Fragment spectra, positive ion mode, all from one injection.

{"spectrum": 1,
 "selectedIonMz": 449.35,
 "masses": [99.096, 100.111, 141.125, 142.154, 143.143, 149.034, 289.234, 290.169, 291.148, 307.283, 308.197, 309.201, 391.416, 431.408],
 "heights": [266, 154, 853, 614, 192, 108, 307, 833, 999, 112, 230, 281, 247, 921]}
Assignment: Low-mass fragments fit 143.143 C9H19O+, 100.111 C6H14N+. RT 2893 s.

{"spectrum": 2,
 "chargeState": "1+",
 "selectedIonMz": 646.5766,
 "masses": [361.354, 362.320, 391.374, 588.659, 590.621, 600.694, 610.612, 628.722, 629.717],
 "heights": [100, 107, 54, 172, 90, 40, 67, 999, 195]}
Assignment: Reads as inorganic or metal-containing ion. Estimated probability 0.65. RT 3874 s.

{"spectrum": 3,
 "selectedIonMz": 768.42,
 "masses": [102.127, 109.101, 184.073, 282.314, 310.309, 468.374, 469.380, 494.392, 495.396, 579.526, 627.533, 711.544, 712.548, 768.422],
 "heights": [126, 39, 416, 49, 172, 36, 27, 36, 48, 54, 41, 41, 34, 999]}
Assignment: Low-mass fragments fit 109.101 C8H13+, 102.127 C6H16N+. RT 3855 s.

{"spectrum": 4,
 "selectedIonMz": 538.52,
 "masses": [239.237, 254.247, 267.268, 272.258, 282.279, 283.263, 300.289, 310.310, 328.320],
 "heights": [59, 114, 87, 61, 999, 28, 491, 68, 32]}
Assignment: No annotation. RT 3591 s.

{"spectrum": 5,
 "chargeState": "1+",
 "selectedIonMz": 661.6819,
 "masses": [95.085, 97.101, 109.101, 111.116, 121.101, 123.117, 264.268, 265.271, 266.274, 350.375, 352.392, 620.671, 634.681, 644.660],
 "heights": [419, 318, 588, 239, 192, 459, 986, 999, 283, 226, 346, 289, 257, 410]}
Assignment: Low-mass fragments fit 123.117 C9H15+, 121.101 C9H13+, 111.116 C8H15+, 109.101 C8H13+, 97.101 C7H13+, 95.085 C7H11+. RT 4090 s.

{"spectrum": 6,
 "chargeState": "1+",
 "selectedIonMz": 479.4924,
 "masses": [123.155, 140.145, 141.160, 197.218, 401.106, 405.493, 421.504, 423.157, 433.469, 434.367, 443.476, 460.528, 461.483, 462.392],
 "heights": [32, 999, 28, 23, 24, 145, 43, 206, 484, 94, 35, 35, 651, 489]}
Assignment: No annotation. RT 2746 s.

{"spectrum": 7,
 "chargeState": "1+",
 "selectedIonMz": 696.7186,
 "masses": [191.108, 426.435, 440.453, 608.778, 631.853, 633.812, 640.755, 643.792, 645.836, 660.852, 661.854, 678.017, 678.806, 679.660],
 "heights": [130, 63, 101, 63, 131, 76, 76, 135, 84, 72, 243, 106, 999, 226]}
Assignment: Reads as inorganic or metal-containing ion. Estimated probability 0.65. RT 4185 s.

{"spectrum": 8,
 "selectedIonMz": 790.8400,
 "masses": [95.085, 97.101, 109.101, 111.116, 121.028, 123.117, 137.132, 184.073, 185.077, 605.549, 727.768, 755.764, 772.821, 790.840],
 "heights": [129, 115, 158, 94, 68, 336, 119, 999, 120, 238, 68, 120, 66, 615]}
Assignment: Low-mass fragments fit 137.132 C10H17+, 123.117 C9H15+, 111.116 C8H15+, 109.101 C8H13+, 97.101 C7H13+, 95.085 C7H11+. RT 4178 s.

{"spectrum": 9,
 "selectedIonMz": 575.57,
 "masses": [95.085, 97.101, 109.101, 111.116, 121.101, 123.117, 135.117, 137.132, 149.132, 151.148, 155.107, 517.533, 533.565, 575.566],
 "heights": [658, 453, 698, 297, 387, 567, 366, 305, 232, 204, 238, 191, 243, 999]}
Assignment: Low-mass fragments fit 137.132 C10H17+, 135.117 C10H15+, 123.117 C9H15+, 121.101 C9H13+, 111.116 C8H15+, 109.101 C8H13+, 97.101 C7H13+, 95.085 C7H11+. RT 4030 s.

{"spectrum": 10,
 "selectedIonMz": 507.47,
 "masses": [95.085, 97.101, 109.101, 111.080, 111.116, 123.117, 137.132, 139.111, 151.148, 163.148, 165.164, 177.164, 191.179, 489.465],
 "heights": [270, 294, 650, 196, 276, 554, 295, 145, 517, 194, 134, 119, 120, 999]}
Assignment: Low-mass fragments fit 163.148 C12H19+, 151.148 C11H19+, 137.132 C10H17+, 123.117 C9H15+, 111.116 C8H15+, 109.101 C8H13+, 97.101 C7H13+, 95.085 C7H11+. RT 2578 s.

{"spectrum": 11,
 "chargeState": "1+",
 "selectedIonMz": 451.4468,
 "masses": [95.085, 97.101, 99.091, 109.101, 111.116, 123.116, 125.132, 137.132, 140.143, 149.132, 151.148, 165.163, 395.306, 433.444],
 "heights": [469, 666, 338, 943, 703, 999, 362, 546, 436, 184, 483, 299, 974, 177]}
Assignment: Low-mass fragments fit 151.148 C11H19+, 140.143 C9H18N+, 137.132 C10H17+, 123.116 C9H15+, 111.116 C8H15+, 109.101 C8H13+, 97.101 C7H13+, 95.085 C7H11+. RT 2738 s.

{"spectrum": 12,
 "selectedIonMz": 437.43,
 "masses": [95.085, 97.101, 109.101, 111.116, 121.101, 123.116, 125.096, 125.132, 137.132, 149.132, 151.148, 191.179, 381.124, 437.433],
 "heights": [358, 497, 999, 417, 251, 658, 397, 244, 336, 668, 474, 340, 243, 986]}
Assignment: Low-mass fragments fit 151.148 C11H19+, 149.132 C11H17+, 137.132 C10H17+, 123.116 C9H15+, 111.116 C8H15+, 109.101 C8H13+, 97.101 C7H13+, 95.085 C7H11+. RT 3132 s.

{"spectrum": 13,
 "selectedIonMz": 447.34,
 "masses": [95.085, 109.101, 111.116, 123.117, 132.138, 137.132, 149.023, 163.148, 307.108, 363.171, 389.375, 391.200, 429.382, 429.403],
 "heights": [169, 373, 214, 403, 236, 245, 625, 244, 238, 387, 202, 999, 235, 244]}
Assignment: Low-mass fragments fit 163.148 C12H19+, 137.132 C10H17+, 132.138 C7H18NO+, 123.117 C9H15+, 111.116 C8H15+, 109.101 C8H13+, 95.085 C7H11+. RT 2367 s.

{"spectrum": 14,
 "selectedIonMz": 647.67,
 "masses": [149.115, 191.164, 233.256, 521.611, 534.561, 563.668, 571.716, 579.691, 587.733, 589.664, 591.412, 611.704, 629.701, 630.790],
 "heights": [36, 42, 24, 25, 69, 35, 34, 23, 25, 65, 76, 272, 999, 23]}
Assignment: Reads as inorganic or metal-containing ion. Estimated probability 0.65. RT 4089 s.

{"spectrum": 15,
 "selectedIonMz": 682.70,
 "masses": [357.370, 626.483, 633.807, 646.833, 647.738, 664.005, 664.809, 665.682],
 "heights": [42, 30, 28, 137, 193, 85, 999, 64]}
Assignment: Reads as inorganic or metal-containing ion. Estimated probability 0.65. RT 4148 s.

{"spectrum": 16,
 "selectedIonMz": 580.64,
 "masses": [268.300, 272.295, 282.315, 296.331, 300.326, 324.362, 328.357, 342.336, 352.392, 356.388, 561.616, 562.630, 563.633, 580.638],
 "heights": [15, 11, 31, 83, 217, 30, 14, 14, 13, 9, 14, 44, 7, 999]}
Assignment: Not annotated. RT 4136 s.

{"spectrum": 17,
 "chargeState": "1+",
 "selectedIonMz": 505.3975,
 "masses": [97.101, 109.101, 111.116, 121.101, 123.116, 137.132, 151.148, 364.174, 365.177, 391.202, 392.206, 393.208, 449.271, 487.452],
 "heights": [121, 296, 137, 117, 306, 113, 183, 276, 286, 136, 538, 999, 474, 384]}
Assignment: Low-mass fragments fit 151.148 C11H19+, 137.132 C10H17+, 123.116 C9H15+, 121.101 C9H13+, 111.116 C8H15+, 109.101 C8H13+, 97.101 C7H13+. RT 2543 s.

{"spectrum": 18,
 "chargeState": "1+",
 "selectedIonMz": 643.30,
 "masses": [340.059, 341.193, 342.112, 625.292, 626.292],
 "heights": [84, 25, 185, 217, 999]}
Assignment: Unknown. RT 3226 s.

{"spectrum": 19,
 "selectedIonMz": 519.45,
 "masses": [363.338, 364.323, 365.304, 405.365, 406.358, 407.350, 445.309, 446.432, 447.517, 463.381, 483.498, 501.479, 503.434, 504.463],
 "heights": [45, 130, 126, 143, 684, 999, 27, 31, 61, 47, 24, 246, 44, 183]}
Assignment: Not annotated. RT 2509 s.

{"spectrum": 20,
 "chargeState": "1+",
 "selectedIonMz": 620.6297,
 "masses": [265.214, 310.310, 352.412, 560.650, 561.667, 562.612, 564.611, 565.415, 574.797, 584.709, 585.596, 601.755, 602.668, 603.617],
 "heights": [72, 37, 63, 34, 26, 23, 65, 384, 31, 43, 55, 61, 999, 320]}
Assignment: Reads as inorganic or metal-containing ion. Estimated probability 0.65. RT 3762 s.

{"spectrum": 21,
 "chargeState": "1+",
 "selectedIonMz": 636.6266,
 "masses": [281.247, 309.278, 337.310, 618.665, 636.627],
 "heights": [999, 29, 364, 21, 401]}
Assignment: No annotation. RT 3818 s.

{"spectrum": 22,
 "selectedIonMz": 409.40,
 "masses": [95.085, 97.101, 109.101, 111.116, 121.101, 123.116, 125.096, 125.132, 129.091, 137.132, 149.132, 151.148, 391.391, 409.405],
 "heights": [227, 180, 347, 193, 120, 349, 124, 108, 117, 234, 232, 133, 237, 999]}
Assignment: Low-mass fragments fit 151.148 C11H19+, 149.132 C11H17+, 137.132 C10H17+, 123.116 C9H15+, 111.116 C8H15+, 109.101 C8H13+, 97.101 C7H13+, 95.085 C7H11+. RT 2783 s.

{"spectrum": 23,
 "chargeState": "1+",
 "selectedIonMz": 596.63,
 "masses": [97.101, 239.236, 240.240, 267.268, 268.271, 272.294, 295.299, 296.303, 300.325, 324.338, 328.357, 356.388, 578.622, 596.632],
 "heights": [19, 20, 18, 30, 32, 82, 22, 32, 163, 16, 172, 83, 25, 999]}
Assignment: Low-mass fragments fit 97.101 C7H13+. RT 3871 s.

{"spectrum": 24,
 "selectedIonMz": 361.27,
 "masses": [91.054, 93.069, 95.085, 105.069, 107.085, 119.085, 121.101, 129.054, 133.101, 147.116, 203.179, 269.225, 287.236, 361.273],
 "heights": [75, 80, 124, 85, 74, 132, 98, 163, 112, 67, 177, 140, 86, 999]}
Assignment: Low-mass fragments fit 133.101 C10H13+, 121.101 C9H13+, 119.085 C9H11+, 107.085 C8H11+, 105.069 C8H9+, 95.085 C7H11+, 93.069 C7H9+, 91.054 C7H7+. Commonly read as 91.054 (benzyl or tropylium), though other structures fit. RT 3725 s.

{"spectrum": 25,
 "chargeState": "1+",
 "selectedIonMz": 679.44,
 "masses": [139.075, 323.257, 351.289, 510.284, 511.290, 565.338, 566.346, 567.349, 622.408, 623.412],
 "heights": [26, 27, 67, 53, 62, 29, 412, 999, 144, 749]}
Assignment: No annotation. RT 3543 s.

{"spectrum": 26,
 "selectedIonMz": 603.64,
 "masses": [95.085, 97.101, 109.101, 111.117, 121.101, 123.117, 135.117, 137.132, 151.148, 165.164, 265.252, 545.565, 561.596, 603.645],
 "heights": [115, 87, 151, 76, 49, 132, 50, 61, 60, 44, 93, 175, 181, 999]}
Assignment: Low-mass fragments fit 151.148 C11H19+, 137.132 C10H17+, 135.117 C10H15+, 123.117 C9H15+, 111.117 C8H15+, 109.101 C8H13+, 97.101 C7H13+, 95.085 C7H11+. RT 4130 s.

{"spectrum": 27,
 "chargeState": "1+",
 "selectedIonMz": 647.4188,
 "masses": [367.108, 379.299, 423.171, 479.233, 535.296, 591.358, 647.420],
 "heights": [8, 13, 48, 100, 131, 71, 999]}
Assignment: No confident match or formula. RT 2961 s.

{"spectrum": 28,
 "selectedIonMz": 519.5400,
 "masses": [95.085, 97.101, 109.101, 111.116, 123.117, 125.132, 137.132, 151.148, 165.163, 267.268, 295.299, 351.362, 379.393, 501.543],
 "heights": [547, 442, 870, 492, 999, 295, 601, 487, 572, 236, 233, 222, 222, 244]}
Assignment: Low-mass fragments fit 165.163 C12H21+, 151.148 C11H19+, 137.132 C10H17+, 123.117 C9H15+, 111.116 C8H15+, 109.101 C8H13+, 97.101 C7H13+, 95.085 C7H11+. RT 4017 s.

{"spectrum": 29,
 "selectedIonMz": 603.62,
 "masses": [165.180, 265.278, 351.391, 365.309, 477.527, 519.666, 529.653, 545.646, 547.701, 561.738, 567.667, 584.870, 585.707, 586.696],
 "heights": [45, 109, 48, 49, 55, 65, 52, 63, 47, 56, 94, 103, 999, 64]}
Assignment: Reads as inorganic or metal-containing ion. Estimated probability 0.65. RT 4042 s.

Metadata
Sample origin: Homo sapiens
Acquired on: LTQ Orbitrap Velos
Material: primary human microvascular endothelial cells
Extract: MPLEx chloroform phase (lipids)
Time: 48 h
Method: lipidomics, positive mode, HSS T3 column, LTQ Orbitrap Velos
Treatment: icMERS-CoV infection
Study: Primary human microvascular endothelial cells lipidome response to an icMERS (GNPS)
Keywords: omics, lipidomics, MERS-CoV
Accession: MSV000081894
